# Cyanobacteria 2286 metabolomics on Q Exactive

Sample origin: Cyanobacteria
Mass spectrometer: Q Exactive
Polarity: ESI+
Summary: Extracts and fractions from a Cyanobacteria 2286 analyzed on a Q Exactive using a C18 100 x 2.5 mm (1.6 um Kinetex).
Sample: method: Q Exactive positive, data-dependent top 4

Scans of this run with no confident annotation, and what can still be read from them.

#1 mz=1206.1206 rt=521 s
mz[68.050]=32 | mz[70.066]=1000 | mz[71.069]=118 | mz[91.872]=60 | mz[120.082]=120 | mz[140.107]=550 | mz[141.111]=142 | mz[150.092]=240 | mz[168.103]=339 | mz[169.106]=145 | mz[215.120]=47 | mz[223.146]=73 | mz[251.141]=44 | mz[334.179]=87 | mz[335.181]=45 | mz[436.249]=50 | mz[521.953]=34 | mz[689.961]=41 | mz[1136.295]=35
By mass alone: 150.092 C9H12NO+, 140.107 C8H14NO+, 120.082 C8H10N+, 70.066 C4H8N+. Possible markers: 70.066 (proline immonium).

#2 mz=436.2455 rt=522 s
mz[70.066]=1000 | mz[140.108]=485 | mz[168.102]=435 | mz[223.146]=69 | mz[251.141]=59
By mass alone: 140.108 C8H14NO+, 70.066 C4H8N+. Possible markers: 70.066 (proline immonium). Ranked ion formulas (unconfirmed): C20H39NO7P+ (100% of fragment height).

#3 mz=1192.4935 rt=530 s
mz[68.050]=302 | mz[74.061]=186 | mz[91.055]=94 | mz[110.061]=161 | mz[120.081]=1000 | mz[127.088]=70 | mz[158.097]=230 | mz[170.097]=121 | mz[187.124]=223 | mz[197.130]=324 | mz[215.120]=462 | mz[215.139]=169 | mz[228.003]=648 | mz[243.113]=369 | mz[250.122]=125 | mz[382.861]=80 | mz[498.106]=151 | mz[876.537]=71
By mass alone: 170.097 C12H12N+, 158.097 C11H12N+, 120.081 C8H10N+, 110.061 C6H8NO+, 91.055 C7H7+, 74.061 C3H8NO+, 68.050 C4H6N+. Possible markers: 120.081 (phenylalanine immonium).

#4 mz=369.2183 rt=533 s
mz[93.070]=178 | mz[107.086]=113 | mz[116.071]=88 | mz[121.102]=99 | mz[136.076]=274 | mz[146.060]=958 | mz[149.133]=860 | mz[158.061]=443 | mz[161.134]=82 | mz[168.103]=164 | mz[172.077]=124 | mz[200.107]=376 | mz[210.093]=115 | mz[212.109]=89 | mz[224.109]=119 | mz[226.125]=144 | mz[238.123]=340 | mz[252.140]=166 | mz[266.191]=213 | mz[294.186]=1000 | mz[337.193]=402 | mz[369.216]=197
Precursor loses CH4O to 337.193, C2H5NO2 to 294.186. By mass alone: 168.103 C9H14NO2+, 161.134 C12H17+, 149.133 C11H17+, 121.102 C9H13+, 116.071 C5H10NO2+, 107.086 C8H11+, 93.070 C7H9+. Ranked ion formulas (unconfirmed): C22H29N2O3+ (90% of fragment height).

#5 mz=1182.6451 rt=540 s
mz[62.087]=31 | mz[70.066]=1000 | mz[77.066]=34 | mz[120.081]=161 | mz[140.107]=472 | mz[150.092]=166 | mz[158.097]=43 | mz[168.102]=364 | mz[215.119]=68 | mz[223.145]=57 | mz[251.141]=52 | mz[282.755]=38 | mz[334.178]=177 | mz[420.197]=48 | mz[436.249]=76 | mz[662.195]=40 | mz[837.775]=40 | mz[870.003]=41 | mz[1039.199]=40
By mass alone: 150.092 C9H12NO+, 120.081 C8H10N+, 70.066 C4H8N+. Possible markers: 120.081 (phenylalanine immonium), 70.066 (proline immonium).

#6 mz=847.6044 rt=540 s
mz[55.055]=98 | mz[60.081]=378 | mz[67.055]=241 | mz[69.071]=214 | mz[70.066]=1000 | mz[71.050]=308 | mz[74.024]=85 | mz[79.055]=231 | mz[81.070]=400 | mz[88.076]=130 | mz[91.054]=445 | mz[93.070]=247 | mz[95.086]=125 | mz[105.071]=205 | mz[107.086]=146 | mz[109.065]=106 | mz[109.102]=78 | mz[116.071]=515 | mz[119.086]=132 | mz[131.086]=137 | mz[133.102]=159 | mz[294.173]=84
By mass alone: 116.071 C5H10NO2+, 93.070 C7H9+, 91.054 C7H7+, 81.070 C6H9+, 71.050 C4H7O+, 70.066 C4H8N+, 67.055 C5H7+, 60.081 C3H10N+. Possible markers: 91.054 (benzyl or tropylium), 70.066 (proline immonium).

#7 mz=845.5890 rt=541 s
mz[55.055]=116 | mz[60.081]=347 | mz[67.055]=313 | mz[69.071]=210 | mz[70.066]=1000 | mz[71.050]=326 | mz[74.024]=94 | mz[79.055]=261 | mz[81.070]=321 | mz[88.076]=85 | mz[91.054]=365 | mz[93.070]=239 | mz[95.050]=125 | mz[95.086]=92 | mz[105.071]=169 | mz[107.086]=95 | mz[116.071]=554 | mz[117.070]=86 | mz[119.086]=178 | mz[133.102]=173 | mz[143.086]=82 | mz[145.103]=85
By mass alone: 116.071 C5H10NO2+, 91.054 C7H7+, 81.070 C6H9+, 79.055 C6H7+, 71.050 C4H7O+, 70.066 C4H8N+, 67.055 C5H7+, 60.081 C3H10N+. Possible markers: 91.054 (benzyl or tropylium), 70.066 (proline immonium).

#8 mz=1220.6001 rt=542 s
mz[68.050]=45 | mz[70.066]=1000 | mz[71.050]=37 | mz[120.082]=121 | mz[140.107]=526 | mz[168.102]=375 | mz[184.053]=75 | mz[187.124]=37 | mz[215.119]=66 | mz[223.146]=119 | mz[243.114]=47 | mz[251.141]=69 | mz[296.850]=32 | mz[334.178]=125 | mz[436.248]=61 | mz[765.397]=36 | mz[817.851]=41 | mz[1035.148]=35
By mass alone: 120.082 C8H10N+, 70.066 C4H8N+. Possible markers: 70.066 (proline immonium).

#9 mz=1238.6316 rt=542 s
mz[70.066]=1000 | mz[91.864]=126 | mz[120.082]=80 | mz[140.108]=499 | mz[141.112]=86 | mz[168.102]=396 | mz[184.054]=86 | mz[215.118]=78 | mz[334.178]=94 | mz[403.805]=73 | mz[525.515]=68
By mass alone: 140.108 C8H14NO+, 120.082 C8H10N+, 70.066 C4H8N+. Possible markers: 70.066 (proline immonium).

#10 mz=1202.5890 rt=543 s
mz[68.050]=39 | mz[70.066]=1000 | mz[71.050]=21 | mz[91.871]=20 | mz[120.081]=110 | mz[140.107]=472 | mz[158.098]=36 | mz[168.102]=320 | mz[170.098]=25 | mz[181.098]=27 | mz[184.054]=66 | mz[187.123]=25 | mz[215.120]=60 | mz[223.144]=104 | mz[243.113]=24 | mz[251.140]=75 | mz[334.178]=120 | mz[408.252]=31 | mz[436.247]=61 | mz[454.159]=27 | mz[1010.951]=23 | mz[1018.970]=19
By mass alone: 120.081 C8H10N+, 70.066 C4H8N+. Possible markers: 70.066 (proline immonium).

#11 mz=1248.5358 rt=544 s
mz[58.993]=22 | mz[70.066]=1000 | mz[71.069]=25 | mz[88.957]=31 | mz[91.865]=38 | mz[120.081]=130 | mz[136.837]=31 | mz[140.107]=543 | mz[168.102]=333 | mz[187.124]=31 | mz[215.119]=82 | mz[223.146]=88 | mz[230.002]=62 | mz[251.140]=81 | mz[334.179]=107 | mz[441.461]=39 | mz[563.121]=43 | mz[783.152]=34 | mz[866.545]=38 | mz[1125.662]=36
By mass alone: 120.081 C8H10N+, 70.066 C4H8N+. Possible markers: 70.066 (proline immonium).

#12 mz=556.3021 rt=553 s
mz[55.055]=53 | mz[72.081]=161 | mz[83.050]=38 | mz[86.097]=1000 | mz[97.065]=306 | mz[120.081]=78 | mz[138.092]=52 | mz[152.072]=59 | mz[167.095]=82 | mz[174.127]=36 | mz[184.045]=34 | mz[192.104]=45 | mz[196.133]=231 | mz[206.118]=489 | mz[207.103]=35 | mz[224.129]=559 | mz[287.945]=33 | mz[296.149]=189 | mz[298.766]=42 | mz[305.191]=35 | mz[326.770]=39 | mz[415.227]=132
By mass alone: 138.092 C8H12NO+, 120.081 C8H10N+, 86.097 C5H12N+, 72.081 C4H10N+, 55.055 C4H7+. Possible markers: 86.097 (leucine or isoleucine immonium). Ranked ion formulas (unconfirmed): C30H42N3O7+ (88% of fragment height); C26H48NNaO8P+ (94% of fragment height).

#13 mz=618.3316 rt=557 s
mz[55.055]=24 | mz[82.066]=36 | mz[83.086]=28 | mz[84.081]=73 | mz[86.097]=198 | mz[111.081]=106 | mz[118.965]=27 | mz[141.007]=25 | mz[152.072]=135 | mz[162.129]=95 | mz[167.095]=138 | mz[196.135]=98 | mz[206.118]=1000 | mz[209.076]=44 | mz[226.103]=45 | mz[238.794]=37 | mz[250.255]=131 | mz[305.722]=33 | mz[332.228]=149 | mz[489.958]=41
By mass alone: 152.072 C8H10NO2+, 111.081 C7H11O+, 86.097 C5H12N+, 84.081 C5H10N+. Possible markers: 86.097 (leucine or isoleucine immonium).

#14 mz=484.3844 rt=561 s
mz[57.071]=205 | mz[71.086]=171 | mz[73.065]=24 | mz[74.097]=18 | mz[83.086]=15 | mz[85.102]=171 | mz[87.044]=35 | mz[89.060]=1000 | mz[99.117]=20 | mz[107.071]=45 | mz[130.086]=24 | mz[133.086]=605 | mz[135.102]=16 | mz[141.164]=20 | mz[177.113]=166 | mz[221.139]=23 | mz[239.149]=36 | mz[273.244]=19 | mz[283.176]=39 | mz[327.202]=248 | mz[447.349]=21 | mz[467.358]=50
[M+NH4]+ of C24H50O8; a weak lead is CCCCCCCCCCOCCOCCOCCOCCOCCOCCOCCO or something close to it.
Candidates for C24H50O8 [M+NH4]+, with the chance of each: CCCCCCCCCCOCCOCCOCCOCCOCCOCCOCCO 0.67; none of these 0.33

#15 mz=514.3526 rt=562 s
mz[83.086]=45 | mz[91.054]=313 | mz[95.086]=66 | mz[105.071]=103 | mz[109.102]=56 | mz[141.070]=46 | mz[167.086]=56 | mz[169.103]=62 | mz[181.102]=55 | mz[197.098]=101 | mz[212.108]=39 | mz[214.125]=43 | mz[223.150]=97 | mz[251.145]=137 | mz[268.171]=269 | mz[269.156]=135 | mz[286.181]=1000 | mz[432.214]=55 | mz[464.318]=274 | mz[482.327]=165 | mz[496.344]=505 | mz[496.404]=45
Precursor loses H2O to 496.344, CH4O to 482.327. Ion C31H48NO5+, likely [M+H]+ of C31H47NO5; structure open.

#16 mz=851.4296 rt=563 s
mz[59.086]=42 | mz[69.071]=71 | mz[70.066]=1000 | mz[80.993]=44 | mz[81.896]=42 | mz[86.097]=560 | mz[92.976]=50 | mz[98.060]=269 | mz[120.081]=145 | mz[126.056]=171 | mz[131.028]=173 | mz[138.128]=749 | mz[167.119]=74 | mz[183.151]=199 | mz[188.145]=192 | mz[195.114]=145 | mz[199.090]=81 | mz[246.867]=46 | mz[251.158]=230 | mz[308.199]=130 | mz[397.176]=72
By mass alone: 167.119 C9H15N2O+, 138.128 C9H16N+, 126.056 C6H8NO2+, 120.081 C8H10N+, 86.097 C5H12N+, 70.066 C4H8N+, 69.071 C5H9+. Possible markers: 86.097 (leucine or isoleucine immonium), 70.066 (proline immonium).

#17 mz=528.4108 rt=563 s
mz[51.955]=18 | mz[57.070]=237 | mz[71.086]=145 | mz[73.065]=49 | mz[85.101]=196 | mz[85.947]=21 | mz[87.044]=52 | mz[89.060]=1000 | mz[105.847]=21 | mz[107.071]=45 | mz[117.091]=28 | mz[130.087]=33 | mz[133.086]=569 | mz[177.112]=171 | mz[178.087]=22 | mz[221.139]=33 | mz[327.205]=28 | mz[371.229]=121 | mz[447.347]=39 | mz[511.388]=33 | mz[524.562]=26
Likely CCCCCCCCCCOCCOCCOCCOCCOCCOCCOCCOCCO or a close isomer (C26H54O9, [M+NH4]+).
Candidates for C26H54O9 [M+NH4]+, with the chance of each: CCCCCCCCCCOCCOCCOCCOCCOCCOCCOCCOCCO 0.70; none of these 0.30

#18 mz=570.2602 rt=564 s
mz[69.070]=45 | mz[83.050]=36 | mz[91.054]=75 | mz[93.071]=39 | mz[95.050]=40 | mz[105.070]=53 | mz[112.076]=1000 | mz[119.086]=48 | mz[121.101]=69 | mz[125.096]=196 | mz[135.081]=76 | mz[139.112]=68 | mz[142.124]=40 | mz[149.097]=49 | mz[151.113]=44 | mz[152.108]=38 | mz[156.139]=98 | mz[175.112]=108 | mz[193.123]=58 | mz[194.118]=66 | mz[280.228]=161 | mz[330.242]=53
By mass alone: 156.139 C9H18NO+, 135.081 C9H11O+, 121.101 C9H13+, 105.070 C8H9+, 91.054 C7H7+. Ranked ion formulas (unconfirmed): C20H44NO17+ (100% of fragment height).

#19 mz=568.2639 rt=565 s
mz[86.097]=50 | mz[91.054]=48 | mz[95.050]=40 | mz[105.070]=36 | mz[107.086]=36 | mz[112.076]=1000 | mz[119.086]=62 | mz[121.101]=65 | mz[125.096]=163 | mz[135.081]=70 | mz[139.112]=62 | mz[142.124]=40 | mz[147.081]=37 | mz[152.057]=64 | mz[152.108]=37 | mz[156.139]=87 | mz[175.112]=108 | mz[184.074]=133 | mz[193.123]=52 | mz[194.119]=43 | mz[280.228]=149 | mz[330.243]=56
By mass alone: 156.139 C9H18NO+, 121.101 C9H13+, 119.086 C9H11+, 86.097 C5H12N+.

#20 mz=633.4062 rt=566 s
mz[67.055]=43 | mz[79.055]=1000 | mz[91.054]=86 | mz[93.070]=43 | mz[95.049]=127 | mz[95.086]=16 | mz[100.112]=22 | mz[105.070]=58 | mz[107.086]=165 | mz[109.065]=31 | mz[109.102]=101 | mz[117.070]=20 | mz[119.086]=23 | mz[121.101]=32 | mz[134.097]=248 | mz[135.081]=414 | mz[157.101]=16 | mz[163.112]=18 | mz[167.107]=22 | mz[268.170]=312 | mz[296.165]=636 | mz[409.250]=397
By mass alone: 134.097 C9H12N+, 109.102 C8H13+, 107.086 C8H11+, 105.070 C8H9+, 91.054 C7H7+, 79.055 C6H7+.

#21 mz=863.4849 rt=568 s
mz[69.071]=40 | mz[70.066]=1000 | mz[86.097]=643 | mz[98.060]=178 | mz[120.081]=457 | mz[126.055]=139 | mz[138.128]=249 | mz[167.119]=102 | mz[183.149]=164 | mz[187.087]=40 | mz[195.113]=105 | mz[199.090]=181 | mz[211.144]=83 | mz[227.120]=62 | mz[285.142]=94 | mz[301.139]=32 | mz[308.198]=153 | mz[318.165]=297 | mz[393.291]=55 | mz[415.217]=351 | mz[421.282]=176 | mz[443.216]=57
By mass alone: 167.119 C9H15N2O+, 138.128 C9H16N+, 126.055 C6H8NO2+, 120.081 C8H10N+, 98.060 C5H8NO+, 86.097 C5H12N+, 70.066 C4H8N+. Possible markers: 120.081 (phenylalanine immonium), 86.097 (leucine or isoleucine immonium), 70.066 (proline immonium).

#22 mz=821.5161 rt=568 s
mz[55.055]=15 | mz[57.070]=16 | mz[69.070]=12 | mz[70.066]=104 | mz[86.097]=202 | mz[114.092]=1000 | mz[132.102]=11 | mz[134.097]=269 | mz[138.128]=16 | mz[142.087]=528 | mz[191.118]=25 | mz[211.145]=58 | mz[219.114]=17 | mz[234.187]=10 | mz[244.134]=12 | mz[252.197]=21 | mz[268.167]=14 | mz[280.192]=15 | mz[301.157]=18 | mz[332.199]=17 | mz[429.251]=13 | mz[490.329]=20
Best ion formula, uncertain: C44H73N2O12+. This ion alone may not settle the call.
